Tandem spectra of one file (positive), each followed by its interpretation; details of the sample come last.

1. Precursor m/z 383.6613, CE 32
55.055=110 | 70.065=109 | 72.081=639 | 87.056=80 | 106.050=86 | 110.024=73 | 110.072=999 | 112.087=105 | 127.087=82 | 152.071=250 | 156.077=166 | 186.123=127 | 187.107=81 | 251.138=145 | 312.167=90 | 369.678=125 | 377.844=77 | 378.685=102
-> Fragments with one fitting formula: 156.077 C6H10N3O2+, 152.071 C8H10NO2+, 127.087 C6H11N2O+, 112.087 C5H10N3+, 110.072 C5H8N3+, 106.050 C3H8NO3+, 87.056 C3H7N2O+, 72.081 C4H10N+, 70.065 C4H8N+, 55.055 C4H7+. The spectrum may be mixed. Observed at 304 s.

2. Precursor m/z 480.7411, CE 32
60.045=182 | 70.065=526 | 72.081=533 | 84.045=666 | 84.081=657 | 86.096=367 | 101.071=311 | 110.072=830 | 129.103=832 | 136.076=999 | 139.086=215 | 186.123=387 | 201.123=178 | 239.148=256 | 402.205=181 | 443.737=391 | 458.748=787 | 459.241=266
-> Fragments with one fitting formula: 139.086 C7H11N2O+, 136.076 C8H10NO+, 129.103 C6H13N2O+, 101.071 C4H9N2O+, 86.096 C5H12N+, 84.081 C5H10N+, 84.045 C4H6NO+, 72.081 C4H10N+, 70.065 C4H8N+, 60.045 C2H6NO+. The spectrum may be mixed. Observed at 306 s.

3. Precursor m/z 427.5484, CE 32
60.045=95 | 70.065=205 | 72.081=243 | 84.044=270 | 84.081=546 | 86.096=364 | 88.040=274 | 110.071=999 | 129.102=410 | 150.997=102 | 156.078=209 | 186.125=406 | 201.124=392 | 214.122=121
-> Fragments with one fitting formula: 129.102 C6H13N2O+, 110.071 C5H8N3+, 88.040 C3H6NO2+, 86.096 C5H12N+, 84.081 C5H10N+, 84.044 C4H6NO+, 70.065 C4H8N+, 60.045 C2H6NO+. The spectrum may be mixed. Observed at 307 s.

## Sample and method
Species: Homo sapiens
Instrument: Thermo Q Exactive HF-X Orbitrap
Study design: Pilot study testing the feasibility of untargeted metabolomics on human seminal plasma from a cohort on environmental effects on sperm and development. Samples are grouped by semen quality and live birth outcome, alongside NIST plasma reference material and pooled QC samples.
Clinical group: low semen quality
Material: seminal plasma
Birth outcome: Live birth
Sample: seminal quality: LSQ
Dataset: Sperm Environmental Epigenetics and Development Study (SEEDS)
